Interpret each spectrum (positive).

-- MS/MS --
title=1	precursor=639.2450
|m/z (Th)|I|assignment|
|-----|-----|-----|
|465.1912|284||
|479.2076|399||
|479.2446|224||
|480.2121|441||
|506.1920|274||
|506.2270|209||
|507.1848|197||
|517.2289|609||
|518.2275|471||
|523.2322|151||
|535.2354|549||
|537.2336|276||
|552.2371|977||
|553.2381|607||
|561.2098|321|C33H29N4O5+ (loss of C2H6O3)|
|562.2209|170||
|563.2275|195|C33H31N4O5+ (loss of C2H4O3)|
|579.2188|386|C33H31N4O6+ (loss of C2H4O2)|
|580.2217|371||
|621.2183|381||
|622.2347|172||
|639.2454|1000|C35H35N4O8+ precursor|
ID: Likely formula C35H34N4O8 ([M+H]+, ion C35H35N4O8+). A better scan would help confirm this. RT = 409 s

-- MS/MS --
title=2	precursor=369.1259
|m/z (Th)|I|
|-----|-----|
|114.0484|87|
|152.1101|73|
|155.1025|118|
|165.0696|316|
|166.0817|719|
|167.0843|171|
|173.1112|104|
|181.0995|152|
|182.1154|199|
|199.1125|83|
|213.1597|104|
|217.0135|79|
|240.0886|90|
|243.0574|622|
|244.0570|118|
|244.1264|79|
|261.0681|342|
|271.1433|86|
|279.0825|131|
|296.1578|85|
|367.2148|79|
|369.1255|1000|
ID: The ion is C21H22O4P+. RT = 410 s

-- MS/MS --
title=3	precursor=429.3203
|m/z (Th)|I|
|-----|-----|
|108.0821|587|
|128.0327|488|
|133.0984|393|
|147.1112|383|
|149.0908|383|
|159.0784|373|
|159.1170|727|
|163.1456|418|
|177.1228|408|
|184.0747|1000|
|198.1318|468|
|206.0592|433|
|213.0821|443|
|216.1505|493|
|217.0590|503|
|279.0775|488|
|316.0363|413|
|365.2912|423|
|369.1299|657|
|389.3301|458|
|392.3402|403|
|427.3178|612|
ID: Fragments with one fitting formula: 159.1170 C12H15+, 149.0908 C5H13N2O3+, 147.1112 C6H15N2O2+. Formula: undetermined. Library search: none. RT = 410 s

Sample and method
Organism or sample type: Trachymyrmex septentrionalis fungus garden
Acquired on: maXis
Material: fungus garden
Method: C18 UHPLC, maXis Q-TOF ESI
Extract: DCM:MeOH 2:1
Project: 20180213 NSF FGA metadata MassIVE
Tags: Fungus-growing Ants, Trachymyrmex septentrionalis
